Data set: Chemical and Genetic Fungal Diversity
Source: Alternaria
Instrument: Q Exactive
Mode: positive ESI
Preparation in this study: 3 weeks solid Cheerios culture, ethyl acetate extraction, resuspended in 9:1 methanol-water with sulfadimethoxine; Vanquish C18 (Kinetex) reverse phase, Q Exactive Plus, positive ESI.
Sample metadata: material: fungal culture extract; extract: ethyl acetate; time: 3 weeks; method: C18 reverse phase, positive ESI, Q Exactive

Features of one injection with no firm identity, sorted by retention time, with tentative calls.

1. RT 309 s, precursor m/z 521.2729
{81.070, 50} [C6H9+]  {83.085, 38} [C6H11+]  {95.085, 42} [C7H11+]  {107.085, 69} [C8H11+]  {119.085, 41} [C9H11+]  {121.101, 45}  {123.117, 100} [C9H15+]  {133.101, 56} [C10H13+]  {161.096, 37} [C11H13O+]  {233.190, 36} [C16H25O+]
Assignment: Tentative composition C28H41O9+.

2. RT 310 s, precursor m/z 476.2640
{95.085, 56} [C7H11+]  {113.096, 32} [C7H13O+]  {150.055, 4} [C8H8NO2+]  {158.060, 13} [C10H8NO+]  {176.070, 68} [C10H10NO2+]  {252.138, 5} [C17H18NO+]  {270.149, 20} [C17H20NO2+]  {288.159, 100} [C17H22NO3+ loss of C9H16O4]  {289.162, 9}  {458.247, 6}
Assignment: C26H38NO7+; most likely C26H37NO7 as [M+H]+. No structure assigned.

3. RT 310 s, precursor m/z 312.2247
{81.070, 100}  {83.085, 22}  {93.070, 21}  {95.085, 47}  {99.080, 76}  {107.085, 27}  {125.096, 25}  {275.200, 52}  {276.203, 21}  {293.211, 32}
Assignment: C18H31O4+; most likely C18H30O4 as [M+H]+. No structure assigned. What was isolated is the M+1 isotope of that ion.

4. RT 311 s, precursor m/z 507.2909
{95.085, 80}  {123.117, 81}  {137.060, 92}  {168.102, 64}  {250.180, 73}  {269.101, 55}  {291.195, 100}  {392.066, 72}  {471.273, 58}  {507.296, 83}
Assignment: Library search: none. Tentative formulas, best first: C23H43N2O10+ (score 0.56, explains 74%). If C23H43N2O10+: main product ions: 269.101 C13H17O6+, 250.180 C15H24NO2+, 168.102 C9H14NO2+, 137.060 C8H9O2+, 123.117 C9H15+, 95.085 C7H11+.

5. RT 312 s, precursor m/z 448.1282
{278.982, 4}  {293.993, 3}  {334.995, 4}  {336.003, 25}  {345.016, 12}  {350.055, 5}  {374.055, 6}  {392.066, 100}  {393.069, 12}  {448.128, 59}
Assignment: Reads as metal adduct ion.

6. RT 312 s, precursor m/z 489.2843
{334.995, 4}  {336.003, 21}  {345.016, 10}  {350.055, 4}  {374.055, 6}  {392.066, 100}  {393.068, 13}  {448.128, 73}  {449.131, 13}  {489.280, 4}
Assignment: Ion formula C28H41O7+; adduct and structure open. This scan alone may not settle the call. Much of the strong signal is not assigned to this ion.

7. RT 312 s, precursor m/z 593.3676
{85.028, 8} [C4H5O2+]  {121.101, 8}  {147.117, 7} [C11H15+]  {157.101, 11} [C12H13+]  {253.195, 41} [C19H25+]  {271.205, 100} [C19H27O+]  {272.209, 10}  {355.263, 12} [C24H35O2+]  {413.304, 45} [C27H41O3+ loss of C6H12O6]  {431.315, 41} [C27H43O4+ loss of C6H10O5]
Assignment: [M+H]+ of C33H52O9; a weak lead is CC1C2C(CC3C4CC=C5CC(O)CCC5(C)C4CCC32C)OC12CCC(C)(COC1OC(CO)C(O)C(O)C1O)O2 or something close to it. Likely class: Steroids and steroid derivatives.

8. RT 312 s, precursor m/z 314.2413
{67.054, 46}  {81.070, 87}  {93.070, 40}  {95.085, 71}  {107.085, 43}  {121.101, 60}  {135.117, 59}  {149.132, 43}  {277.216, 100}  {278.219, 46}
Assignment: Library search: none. Formula: undetermined. Fragments with one fitting formula: 107.085 C8H11+, 95.085 C7H11+, 93.070 C7H9+, 81.070 C6H9+, 67.054 C5H7+.

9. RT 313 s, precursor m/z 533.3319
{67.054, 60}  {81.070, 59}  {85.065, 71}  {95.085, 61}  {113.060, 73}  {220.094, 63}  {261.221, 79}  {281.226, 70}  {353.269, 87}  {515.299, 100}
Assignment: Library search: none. Tentative formulas, best first: C28H45N4O6+ (score 0.10, explains 95%). Neutral losses: C6H12O6 to 353.269. Fragments with one fitting formula: 113.060 C6H9O2+, 95.085 C7H11+, 85.065 C5H9O+, 81.070 C6H9+, 67.054 C5H7+.

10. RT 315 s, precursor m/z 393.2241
{149.023, 8} [C8H5O3+]  {150.027, 4}  {315.193, 5} [C18H28NaO3+ loss of C2H6O3]  {333.204, 22} [C18H30NaO4+ loss of C2H4O2]  {337.006, 6}  {346.019, 4}  {351.183, 6}  {375.214, 10} [C20H32NaO5+ loss of H2O]  {376.081, 4}  {393.224, 100} [C20H34NaO6+ precursor]
Assignment: C20H34NaO6+; most likely C20H34O6 as [M+Na]+. No structure assigned. This scan alone may not settle the call.

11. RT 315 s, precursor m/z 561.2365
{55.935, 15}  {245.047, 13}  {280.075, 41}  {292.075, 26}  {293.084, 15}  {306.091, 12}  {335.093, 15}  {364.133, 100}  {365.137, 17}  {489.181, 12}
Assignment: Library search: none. Tentative formulas, best first: C35H33N2O5+ (score 0.29, explains 74%).

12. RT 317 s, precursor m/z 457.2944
{69.070, 24} [C5H9+]  {81.070, 50} [C6H9+]  {83.085, 26} [C6H11+]  {95.085, 43} [C7H11+]  {109.101, 25} [C8H13+]  {123.117, 100} [C9H15+]  {137.132, 26} [C10H17+]  {421.275, 42}  {439.285, 45}  {457.295, 59} [C28H41O5+ precursor]
Assignment: Tentative composition C28H41O5+.

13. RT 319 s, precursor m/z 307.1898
{81.069, 37} [C6H9+]  {93.070, 33} [C7H9+]  {95.085, 52} [C7H11+]  {109.065, 56} [C7H9O+ loss of C11H18O3]  {137.060, 46} [C8H9O2+ loss of C10H18O2]  {212.972, 39}  {226.951, 37}  {230.982, 46}  {273.185, 82}  {291.195, 100}
Assignment: Ion formula C18H27O4+; adduct and structure open.

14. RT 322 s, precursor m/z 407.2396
{81.070, 3} [C6H9+]  {95.086, 4} [C7H11+]  {154.050, 6}  {210.112, 3}  {347.219, 21} [C19H32NaO4+ loss of C2H4O2]  {366.145, 4}  {367.181, 4}  {376.209, 4}  {385.189, 3}  {407.240, 100} [C21H36NaO6+ precursor]
Assignment: Tentative composition C21H36NaO6+.

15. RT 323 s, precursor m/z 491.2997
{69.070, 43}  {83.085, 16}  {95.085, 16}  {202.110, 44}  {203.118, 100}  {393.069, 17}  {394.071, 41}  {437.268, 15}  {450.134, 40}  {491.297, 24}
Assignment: Ion formula C28H43O7+; adduct and structure open. This scan alone may not settle the call. Much of the strong signal is not assigned to this ion.
